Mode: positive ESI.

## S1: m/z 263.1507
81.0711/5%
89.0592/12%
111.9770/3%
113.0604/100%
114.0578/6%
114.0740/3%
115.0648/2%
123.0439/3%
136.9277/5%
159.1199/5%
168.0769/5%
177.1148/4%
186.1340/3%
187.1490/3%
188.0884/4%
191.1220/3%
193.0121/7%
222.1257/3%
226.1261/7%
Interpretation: Tentative composition C12H23O6+. A better scan would help confirm this. Retention 2.1 min.

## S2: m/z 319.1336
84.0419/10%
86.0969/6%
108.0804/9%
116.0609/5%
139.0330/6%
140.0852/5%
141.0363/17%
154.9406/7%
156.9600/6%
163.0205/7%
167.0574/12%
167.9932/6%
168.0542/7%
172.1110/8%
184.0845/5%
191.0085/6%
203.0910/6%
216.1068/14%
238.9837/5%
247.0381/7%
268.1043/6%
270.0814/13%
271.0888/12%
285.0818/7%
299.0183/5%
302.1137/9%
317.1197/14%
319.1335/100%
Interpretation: Fragments with one fitting formula: 108.0804 C7H10N+, 86.0969 C5H12N+. Retention 2.0 min.

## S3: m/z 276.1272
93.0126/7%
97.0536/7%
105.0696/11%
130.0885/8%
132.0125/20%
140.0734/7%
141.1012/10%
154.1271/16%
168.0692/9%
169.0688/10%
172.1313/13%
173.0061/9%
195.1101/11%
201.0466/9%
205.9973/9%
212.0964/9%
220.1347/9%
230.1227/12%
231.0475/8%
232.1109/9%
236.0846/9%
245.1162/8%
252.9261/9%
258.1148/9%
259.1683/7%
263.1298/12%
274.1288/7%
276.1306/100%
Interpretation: Precursor loses CH2O2 to 230.1227. Fragments with one fitting formula: 105.0696 C8H9+. Retention 1.9 min.

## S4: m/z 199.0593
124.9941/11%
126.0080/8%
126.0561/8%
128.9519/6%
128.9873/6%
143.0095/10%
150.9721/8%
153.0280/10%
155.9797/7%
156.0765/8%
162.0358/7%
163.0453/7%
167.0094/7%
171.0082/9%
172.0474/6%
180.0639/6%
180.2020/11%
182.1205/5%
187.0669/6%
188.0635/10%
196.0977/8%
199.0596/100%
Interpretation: Tentative composition C9H11O5+. A better scan would help confirm this. Retention 1.9 min.

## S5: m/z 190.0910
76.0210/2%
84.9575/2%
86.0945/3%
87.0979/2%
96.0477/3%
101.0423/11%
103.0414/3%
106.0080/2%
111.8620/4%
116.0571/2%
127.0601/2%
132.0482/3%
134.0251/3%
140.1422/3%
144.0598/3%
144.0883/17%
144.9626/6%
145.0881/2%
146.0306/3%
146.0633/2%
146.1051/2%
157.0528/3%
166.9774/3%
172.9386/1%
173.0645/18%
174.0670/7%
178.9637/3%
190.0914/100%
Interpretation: Precursor loses NH3 to 173.0645. Tentative composition C8H16NO2S+. A better scan would help confirm this. Retention 1.7 min.

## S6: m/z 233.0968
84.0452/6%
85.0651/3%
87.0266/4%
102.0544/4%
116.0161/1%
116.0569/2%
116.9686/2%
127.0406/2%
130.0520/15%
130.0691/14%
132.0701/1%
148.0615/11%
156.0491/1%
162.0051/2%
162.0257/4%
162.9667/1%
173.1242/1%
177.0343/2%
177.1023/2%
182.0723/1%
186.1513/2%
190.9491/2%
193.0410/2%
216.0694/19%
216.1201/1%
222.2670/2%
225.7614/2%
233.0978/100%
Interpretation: Precursor loses NH3 to 216.0694, C4H8 to 177.0343. Ranked ion formulas (unconfirmed): C9H17N2O3S+ 0.68. The first would be C9H16N2O3S as [M+H]+. If C9H17N2O3S+: fragment formulas: 216.0694 C9H14NO3S+, 130.0691 C6H12NS+. Retention 1.7 min.

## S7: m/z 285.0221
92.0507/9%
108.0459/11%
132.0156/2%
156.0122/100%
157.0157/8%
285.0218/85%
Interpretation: [M+H]+ of C10H9ClN4O2S; best candidate, uncertain: Sulfachloropyridazine, Nc1ccc(S(=O)(=O)Nc2ccc(Cl)nn2)cc1. Class: Benzene and substituted derivatives. Retention 2.1 min.
Possible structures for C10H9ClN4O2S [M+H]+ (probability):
0.60 Sulfachloropyridazine, Nc1ccc(S(=O)(=O)Nc2ccc(Cl)nn2)cc1
0.04 Sulfaclozine, Nc1ccc(S(=O)(=O)Nc2cncc(Cl)n2)cc1
0.36 none of these

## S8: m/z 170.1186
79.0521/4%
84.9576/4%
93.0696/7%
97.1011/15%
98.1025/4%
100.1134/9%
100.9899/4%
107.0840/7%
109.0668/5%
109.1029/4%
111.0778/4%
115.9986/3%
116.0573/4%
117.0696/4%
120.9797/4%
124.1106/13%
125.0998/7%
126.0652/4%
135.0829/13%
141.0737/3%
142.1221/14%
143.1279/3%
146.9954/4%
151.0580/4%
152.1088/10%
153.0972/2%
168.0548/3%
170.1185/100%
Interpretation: Precursor loses H2O to 152.1088. Fragment formulas: 142.1221 C8H16NO+, 97.1011 C7H13+. Tentative composition C9H16NO2+. Retention 1.9 min.

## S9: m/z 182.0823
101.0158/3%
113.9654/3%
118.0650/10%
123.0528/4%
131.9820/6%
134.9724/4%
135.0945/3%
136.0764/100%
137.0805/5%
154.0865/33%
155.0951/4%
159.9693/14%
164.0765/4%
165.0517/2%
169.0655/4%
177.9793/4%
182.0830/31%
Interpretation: Precursor loses CO to 154.0865, CH2O2 to 136.0764. Fragments with one fitting formula: 136.0764 C8H10NO+, 118.0650 C8H8N+. Ranked ion formulas (unconfirmed): C9H12NO3+ 0.64. The first would be C9H11NO3 as [M+H]+. Retention 2.0 min.

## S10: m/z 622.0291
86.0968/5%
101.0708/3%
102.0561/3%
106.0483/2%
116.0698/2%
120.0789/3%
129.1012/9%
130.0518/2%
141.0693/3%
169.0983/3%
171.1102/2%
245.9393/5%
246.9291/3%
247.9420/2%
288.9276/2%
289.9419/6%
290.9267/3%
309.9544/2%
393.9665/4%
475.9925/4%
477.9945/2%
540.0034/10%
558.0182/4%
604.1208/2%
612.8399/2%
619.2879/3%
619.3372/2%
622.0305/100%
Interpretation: Fragments with one fitting formula: 101.0708 C4H9N2O+, 86.0968 C5H12N+. Retention 1.8 min.

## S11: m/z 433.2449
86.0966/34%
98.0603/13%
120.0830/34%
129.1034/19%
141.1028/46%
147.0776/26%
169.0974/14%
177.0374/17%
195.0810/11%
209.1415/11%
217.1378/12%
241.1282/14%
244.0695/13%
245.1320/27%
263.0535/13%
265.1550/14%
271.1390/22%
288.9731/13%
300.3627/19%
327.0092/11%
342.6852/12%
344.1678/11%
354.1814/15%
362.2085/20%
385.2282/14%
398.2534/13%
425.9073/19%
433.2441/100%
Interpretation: Fragments: 245.1320 C19H17+, 141.1028 C7H13N2O+, 86.0966 C5H12N+. Tentative composition C22H33N4O5+. Retention 1.9 min.

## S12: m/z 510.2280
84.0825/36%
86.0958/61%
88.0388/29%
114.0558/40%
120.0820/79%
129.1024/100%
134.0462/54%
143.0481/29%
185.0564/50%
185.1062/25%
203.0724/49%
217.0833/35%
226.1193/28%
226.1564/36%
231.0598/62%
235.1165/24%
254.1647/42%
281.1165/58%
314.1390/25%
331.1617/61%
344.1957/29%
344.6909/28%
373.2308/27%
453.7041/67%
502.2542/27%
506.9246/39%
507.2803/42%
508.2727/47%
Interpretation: Fragments with one fitting formula: 114.0558 C5H8NO2+, 88.0388 C3H6NO2+, 86.0958 C5H12N+. Retention 1.8 min.

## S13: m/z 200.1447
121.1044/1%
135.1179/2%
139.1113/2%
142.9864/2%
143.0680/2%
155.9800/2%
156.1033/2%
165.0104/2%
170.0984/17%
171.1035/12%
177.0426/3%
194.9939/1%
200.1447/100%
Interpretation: The ion is C14H18N+. A better scan would help confirm this. Retention 2.2 min.

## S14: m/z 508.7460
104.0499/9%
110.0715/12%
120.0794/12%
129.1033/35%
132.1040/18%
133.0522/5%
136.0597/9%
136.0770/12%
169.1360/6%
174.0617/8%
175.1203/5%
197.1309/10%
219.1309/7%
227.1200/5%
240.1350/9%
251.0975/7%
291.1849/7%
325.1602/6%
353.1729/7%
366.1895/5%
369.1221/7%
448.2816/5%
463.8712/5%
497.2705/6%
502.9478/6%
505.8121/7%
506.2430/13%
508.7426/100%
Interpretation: Fragments with one fitting formula: 129.1033 C6H13N2O+, 110.0715 C5H8N3+, 104.0499 C7H6N+. Retention 1.9 min.

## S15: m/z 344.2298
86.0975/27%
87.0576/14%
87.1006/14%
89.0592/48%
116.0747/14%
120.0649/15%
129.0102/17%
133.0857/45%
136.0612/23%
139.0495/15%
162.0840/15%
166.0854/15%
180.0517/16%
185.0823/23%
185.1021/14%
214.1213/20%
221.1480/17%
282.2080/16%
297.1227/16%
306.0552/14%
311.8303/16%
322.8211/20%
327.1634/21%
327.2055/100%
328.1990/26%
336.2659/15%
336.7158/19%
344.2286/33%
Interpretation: Fragments with one fitting formula: 120.0649 C4H10NO3+, 89.0592 C4H9O2+, 86.0975 C5H12N+. Retention 1.7 min.

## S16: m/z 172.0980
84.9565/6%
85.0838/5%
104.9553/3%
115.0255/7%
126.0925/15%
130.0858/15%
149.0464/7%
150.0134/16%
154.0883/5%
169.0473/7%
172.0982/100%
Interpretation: Precursor loses H2O to 154.0883, CH2O2 to 126.0925. Tentative composition C8H14NO3+. A better scan would help confirm this. Retention 1.9 min.

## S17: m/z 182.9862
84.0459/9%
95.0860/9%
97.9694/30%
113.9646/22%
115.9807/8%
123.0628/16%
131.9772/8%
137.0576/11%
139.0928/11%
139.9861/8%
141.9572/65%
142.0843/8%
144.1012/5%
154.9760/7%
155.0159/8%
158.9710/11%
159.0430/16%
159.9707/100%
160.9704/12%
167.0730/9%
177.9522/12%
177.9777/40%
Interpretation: Reads as inorganic or metal-containing ion. Retention 1.8 min.

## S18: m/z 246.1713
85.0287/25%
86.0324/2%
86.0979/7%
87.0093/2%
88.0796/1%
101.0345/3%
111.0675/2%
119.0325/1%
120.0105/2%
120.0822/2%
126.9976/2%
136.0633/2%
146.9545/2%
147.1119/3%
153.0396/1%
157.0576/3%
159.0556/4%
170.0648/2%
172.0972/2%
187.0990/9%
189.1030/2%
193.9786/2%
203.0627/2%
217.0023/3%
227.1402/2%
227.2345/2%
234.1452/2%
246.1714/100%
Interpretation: Precursor loses C3H9N to 187.0990. Tentative composition C12H24NO4+. Retention 1.7 min.

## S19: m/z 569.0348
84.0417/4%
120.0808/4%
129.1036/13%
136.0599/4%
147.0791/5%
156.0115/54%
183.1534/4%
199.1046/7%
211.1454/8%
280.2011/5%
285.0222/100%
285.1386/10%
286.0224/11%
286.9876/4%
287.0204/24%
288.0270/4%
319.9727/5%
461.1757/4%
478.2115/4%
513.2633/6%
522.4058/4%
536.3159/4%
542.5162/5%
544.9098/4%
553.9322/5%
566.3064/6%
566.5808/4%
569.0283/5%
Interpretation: [2M+H]+ of C10H9ClN4O2S; best candidate, uncertain: Sulfachloropyridazine, Nc1ccc(S(=O)(=O)Nc2ccc(Cl)nn2)cc1. Class: Benzene and substituted derivatives. Another ion of the same compound would help confirm this. Retention 2.1 min.

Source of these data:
Organism: Mus musculus
Mass spectrometer: Bruker impact HD (Q-TOF)
Material: maternal brain
Time: embryonic day 17.5
Dataset: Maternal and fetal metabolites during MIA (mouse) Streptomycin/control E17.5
